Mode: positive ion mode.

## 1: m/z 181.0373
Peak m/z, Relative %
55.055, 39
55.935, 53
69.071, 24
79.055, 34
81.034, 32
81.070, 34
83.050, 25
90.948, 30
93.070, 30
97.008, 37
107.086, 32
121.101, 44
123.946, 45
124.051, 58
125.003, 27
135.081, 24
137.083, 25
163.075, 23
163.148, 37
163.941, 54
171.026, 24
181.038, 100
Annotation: Ion formula probably C6H10KN2O2+. Another ion of the same compound would help confirm this. Eluted at 2.7 min.

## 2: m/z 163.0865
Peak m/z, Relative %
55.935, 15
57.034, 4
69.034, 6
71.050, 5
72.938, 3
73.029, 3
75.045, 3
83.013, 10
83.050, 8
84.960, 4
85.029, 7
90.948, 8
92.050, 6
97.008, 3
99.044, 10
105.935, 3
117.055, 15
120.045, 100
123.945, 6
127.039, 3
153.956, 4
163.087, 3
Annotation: Ion formula probably C9H11N2O+. Estimated probability 0.85. Eluted at 4.5 min.
Peak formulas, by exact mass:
  m/z 57.034 C3H5O+
  m/z 69.034 C4H5O+ (loss of C5H6N2)
  m/z 71.050 C4H7O+ (loss of C5H4N2)
  m/z 83.050 C5H7O+ (loss of C4H4N2)
  m/z 92.050 C6H6N+ (loss of C3H5NO)
  m/z 120.045 C7H6NO+ (loss of C2H5N)
  m/z 163.087 C9H11N2O+ precursor

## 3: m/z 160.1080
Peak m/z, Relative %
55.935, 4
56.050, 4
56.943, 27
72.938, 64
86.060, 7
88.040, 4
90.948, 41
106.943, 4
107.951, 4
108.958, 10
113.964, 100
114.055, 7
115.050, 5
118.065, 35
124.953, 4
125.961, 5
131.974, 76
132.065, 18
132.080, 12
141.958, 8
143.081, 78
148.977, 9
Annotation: Ion formula probably C6H14N3O2+. Another ion of the same compound would help confirm this. Some main peaks are unassigned, so the spectrum may be mixed. Eluted at 2.6 min.

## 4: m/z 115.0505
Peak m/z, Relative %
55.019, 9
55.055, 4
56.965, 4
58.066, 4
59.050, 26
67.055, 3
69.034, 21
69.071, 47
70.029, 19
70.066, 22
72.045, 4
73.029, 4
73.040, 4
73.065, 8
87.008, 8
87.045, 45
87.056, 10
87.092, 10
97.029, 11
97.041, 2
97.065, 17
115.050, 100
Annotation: Likely formula C4H6N2O2 ([M+H]+, ion C4H7N2O2+). Eluted at 2.6 min.

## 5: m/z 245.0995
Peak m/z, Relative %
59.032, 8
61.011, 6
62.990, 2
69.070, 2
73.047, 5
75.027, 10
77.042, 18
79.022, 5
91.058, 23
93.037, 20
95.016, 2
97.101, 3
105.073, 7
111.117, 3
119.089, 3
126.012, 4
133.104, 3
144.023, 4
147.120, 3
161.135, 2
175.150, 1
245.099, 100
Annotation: Formula candidates: C15H17OS+ 0.59. Under C15H17OS+: fragment formulas: 97.101 C7H13+, 93.037 C3H9OS+, 91.058 C4H11S+, 79.022 C2H7OS+, 77.042 C3H9S+, 75.027 C3H7S+, 69.070 C5H9+, 62.990 CH3OS+, 61.011 C2H5S+. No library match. Eluted at 2.9 min.

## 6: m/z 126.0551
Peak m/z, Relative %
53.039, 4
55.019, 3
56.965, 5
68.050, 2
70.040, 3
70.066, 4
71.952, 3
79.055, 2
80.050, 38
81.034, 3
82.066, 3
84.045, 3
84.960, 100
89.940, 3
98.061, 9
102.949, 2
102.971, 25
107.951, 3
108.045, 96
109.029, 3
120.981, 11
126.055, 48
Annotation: Likely formula C6H7NO2 ([M+H]+, ion C6H8NO2+). Eluted at 3.2 min.

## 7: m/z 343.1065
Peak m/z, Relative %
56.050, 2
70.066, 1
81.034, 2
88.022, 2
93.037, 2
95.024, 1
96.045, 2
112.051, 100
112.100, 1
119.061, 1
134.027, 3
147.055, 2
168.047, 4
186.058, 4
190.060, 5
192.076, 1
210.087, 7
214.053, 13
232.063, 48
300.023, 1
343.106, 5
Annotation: Likely formula C13H18N4O5S ([M+H]+, ion C13H19N4O5S+). Estimated probability 0.86. Eluted at 1.4 min.
Chance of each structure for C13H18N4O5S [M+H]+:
  Nc1ccn(C2OC(CSCCC(N)C(=O)O)=CC2O)c(=O)n1 0.44
  other 0.56
Peak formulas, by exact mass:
  m/z 112.051 C4H6N3O+
  m/z 168.047 C8H10NOS+
  m/z 210.087 C9H12N3O3+
  m/z 214.053 C9H12NO3S+
  m/z 232.063 C7H12N4O3S+•
  m/z 343.106 C13H19N4O5S+ precursor

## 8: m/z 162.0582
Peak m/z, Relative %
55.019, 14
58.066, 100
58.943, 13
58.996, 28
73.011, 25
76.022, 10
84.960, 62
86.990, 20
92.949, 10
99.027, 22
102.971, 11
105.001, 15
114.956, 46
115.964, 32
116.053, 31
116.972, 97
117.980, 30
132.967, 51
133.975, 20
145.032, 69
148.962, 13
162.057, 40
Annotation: Likely formula C6H11NO2S ([M+H]+, ion C6H12NO2S+). Eluted at 2.8 min.

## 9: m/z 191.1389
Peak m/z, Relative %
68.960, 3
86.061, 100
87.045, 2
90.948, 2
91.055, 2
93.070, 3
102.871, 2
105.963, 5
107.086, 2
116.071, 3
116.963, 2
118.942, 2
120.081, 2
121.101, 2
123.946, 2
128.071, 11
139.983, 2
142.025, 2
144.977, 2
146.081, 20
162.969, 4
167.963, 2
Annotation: Likely formula C8H18N2O3 ([M+H]+, ion C8H19N2O3+). Estimated probability 0.78. Eluted at 2.9 min.
Peak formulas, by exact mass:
  m/z 86.061 C4H8NO+
  m/z 128.071 C6H10NO2+ (loss of C2H9NO)
  m/z 146.081 C6H12NO3+ (loss of C2H7N)

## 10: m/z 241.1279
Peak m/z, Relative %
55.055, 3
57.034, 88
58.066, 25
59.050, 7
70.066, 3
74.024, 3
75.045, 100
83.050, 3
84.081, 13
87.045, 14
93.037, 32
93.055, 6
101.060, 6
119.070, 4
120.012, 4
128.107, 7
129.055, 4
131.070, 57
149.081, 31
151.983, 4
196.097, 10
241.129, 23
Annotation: Fragments with one fitting formula: 128.107 C7H14NO+, 101.060 C5H9O2+, 93.055 C3H9O3+, 87.045 C4H7O2+, 84.081 C5H10N+, 75.045 C3H7O2+. Formula: undetermined. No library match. Eluted at 1.4 min.

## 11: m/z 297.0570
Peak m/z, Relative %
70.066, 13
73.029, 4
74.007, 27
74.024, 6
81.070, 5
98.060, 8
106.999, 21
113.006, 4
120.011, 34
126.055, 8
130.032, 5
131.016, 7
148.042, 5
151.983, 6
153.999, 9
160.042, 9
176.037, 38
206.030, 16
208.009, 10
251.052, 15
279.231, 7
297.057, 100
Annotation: Likely formula C9H16N2O5S2 ([M+H]+, ion C9H17N2O5S2+). Estimated probability 0.83. Eluted at 2.0 min.
Peak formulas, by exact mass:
  m/z 70.066 C4H8N+
  m/z 73.029 C3H5O2+
  m/z 74.007 C2H4NS+
  m/z 74.024 C2H4NO2+
  m/z 81.070 C6H9+
  m/z 98.060 C5H8NO+
  m/z 113.006 C5H5OS+
  m/z 120.011 C3H6NO2S+
  m/z 126.055 C6H8NO2+
  m/z 130.032 C5H8NOS+
  m/z 131.016 C5H7O2S+
  m/z 148.042 C5H10NO2S+
  m/z 151.983 C3H6NO2S2+
  m/z 153.999 C3H8NO2S2+
  m/z 160.042 C6H10NO2S+
  m/z 176.037 C6H10NO3S+
  m/z 251.052 C8H15N2O3S2+ (loss of CH2O2)
  m/z 297.057 C9H17N2O5S2+ precursor

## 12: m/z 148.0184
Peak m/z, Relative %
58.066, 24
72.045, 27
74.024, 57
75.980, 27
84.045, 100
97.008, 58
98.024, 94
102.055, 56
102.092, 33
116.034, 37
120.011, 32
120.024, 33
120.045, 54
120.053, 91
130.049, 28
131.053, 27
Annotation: Neutral losses: CO to 120.024. Fragments with one fitting formula: 74.024 C2H4NO2+, 72.045 C3H6NO+. Formula: undetermined. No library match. Eluted at 1.5 min.

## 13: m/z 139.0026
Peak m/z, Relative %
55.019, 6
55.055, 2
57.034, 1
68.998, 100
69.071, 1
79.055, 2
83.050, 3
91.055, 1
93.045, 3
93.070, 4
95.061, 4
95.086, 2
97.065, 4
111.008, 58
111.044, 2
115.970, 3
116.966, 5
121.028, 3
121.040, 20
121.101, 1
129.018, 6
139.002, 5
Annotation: Ion formula probably C6H3O4+. Estimated probability 0.74. Eluted at 1.6 min.
Peak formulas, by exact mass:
  m/z 55.019 C3H3O+ (loss of C3O3)
  m/z 68.998 C3HO2+ (loss of C3H2O2)
  m/z 111.008 C5H3O3+ (loss of CO)
  m/z 139.002 C6H3O4+ precursor

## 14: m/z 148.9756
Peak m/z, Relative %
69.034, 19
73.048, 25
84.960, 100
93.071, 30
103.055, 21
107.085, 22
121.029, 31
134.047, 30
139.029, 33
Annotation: Neutral losses: CH2O2 + H2O to 84.960. Formula: undetermined. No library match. Eluted at 4.1 min.

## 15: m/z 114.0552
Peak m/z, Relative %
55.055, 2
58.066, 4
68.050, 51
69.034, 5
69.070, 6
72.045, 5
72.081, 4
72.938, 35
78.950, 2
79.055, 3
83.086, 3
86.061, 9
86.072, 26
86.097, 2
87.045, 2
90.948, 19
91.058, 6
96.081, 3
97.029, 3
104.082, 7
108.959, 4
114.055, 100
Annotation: Likely formula C5H7NO2 ([M+H]+, ion C5H8NO2+). Eluted at 4.3 min.

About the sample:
Sample origin: Homo sapiens
Study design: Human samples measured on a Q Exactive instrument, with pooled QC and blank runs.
Method: Q Exactive
Study: data grenoble-08-06-2020-blabla
Repository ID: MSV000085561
